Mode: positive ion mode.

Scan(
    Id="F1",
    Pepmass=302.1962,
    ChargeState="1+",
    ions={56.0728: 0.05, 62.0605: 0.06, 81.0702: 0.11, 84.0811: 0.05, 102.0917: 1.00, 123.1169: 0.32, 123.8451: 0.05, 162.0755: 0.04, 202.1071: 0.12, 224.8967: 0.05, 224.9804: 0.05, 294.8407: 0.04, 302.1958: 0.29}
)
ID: [M+H]+ of C15H27NO5; a weak lead is CC1(C)CC(OC(=O)CCC(=O)O)CC(C)(C)N1CCO or something close to it. Elutes at 39 s.
Possible structures for C15H27NO5 [M+H]+ (probability): CC1(C)CC(O)CC(C)(C)N1CCOC(=O)CCC(=O)O: 30%; CC1(C)CC(OC(=O)CCC(=O)O)CC(C)(C)N1CCO: 30%; something else: 40%
Peak formulas, by exact mass: 302.1958 C15H28NO5+ (precursor); 202.1071 C9H16NO4+; 123.1169 C9H15+; 102.0917 C5H12NO+; 84.0811 C5H10N+; 81.0702 C6H9+; 62.0605 C2H8NO+

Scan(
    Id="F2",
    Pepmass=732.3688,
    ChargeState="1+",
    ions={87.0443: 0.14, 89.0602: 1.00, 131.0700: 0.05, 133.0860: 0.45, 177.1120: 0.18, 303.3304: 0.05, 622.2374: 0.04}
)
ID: [M+NH4]+ of C28H58O18S; best candidate, uncertain: O=S(=O)(O)OCCOCCOCCOCCOCCOCCOCCOCCOCCOCCOCCOCCOCCOCCO. Elutes at 264 s.
Possible structures for C28H58O18S [M+NH4]+ (probability): O=S(=O)(O)OCCOCCOCCOCCOCCOCCOCCOCCOCCOCCOCCOCCOCCOCCO: 67%; something else: 33%
Peak formulas, by exact mass: 177.1120 C8H17O4+; 133.0860 C6H13O3+; 131.0700 C6H11O3+; 89.0602 C4H9O2+; 87.0443 C4H7O2+

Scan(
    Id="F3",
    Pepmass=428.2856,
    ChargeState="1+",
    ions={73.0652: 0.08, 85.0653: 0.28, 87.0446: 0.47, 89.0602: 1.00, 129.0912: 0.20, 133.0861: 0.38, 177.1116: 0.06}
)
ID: [M+NH4]+ of C19H38O9; best candidate, uncertain: C=CCOCCOCCOCCOCCOCCOCCOCCOCCO. Class: Organooxygen compounds. Elutes at 270 s.
Possible structures for C19H38O9 [M+NH4]+ (probability): C=CCOCCOCCOCCOCCOCCOCCOCCOCCO: 61%; C=C(C)OCCOCCOCCOCCOCCOCCOCCOCCO: 5%; something else: 34%
Peak formulas, by exact mass: 133.0861 C6H13O3+; 129.0912 C7H13O2+; 89.0602 C4H9O2+; 87.0446 C4H7O2+; 85.0653 C5H9O+; 73.0652 C4H9O+

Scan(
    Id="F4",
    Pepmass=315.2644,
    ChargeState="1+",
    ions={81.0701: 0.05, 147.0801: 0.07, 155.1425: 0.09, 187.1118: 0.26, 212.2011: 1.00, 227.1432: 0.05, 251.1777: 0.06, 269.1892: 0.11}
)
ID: Ion C17H35N2O3+, likely [M+H]+ of C17H34N2O3; structure open. A better scan would help confirm this. Elutes at 378 s.
Possible structures (probability): 2-[3-(decanoylamino)propyl-dimethylazaniumyl]acetate, CCCCCCCCCC(=O)NCCC[N+](C)(C)CC(=O)[O-] as [M+H]+: 22%; carboxymethyl-[3-(decanoylamino)propyl]-dimethylazanium, CCCCCCCCCC(=O)NCCC[N+](C)(C)CC(=O)O as [M]+: 11%; something else: 67%
Peak formulas, by exact mass: 212.2011 C13H26NO+; 155.1425 C10H19O+; 147.0801 C10H11O+; 81.0701 C6H9+

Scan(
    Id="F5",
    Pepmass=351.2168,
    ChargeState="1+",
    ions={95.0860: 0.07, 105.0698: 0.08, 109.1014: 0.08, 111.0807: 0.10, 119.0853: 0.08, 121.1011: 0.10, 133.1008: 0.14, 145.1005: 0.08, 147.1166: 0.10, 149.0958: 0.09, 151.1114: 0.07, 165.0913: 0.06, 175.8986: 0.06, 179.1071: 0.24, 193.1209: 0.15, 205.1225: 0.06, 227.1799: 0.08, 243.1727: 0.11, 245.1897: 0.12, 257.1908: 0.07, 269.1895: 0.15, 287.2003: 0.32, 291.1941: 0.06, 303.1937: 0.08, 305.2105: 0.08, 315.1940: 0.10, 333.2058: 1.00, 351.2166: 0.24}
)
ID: Ion C20H31O5+, likely [M+H]+ of C20H30O5; structure open. Elutes at 406 s.

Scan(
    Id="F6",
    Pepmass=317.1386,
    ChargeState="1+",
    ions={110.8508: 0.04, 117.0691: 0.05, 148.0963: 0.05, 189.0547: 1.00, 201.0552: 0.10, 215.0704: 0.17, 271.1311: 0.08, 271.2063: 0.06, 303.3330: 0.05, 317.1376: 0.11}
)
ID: Ion C18H21O5+, likely [M+H]+ of C18H20O5; structure open. Elutes at 414 s.
Possible structures for C18H20O5 [M+H]+ (probability): CC1(C(=O)O)CCCC2(C)c3ccc(C(=O)O)cc3C(=O)CC12 (in silico): 15%; something else: 85%
Peak formulas, by exact mass: 317.1376 C18H21O5+ (precursor); 215.0704 C13H11O3+; 201.0552 C12H9O3+; 189.0547 C11H9O3+

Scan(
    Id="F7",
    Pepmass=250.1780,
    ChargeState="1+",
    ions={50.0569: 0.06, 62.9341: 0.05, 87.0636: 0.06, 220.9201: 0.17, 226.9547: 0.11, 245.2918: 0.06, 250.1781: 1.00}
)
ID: Ion formula C13H25NNaO2+; adduct and structure open. Another ion of the same compound would help confirm this. Elutes at 444 s.

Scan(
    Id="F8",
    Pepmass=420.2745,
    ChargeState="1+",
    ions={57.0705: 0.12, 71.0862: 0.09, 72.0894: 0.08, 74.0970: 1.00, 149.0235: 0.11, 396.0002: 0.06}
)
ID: Formula candidates: C24H38NO5+ (79% of fragment height). Under C24H38NO5+: fragment formulas: 149.0235 C8H5O3+, 74.0970 C4H12N+, 71.0862 C5H11+, 57.0705 C4H9+. Elutes at 478 s.

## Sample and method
MS platform: Q Exactive HF
Run type: blank
Dataset: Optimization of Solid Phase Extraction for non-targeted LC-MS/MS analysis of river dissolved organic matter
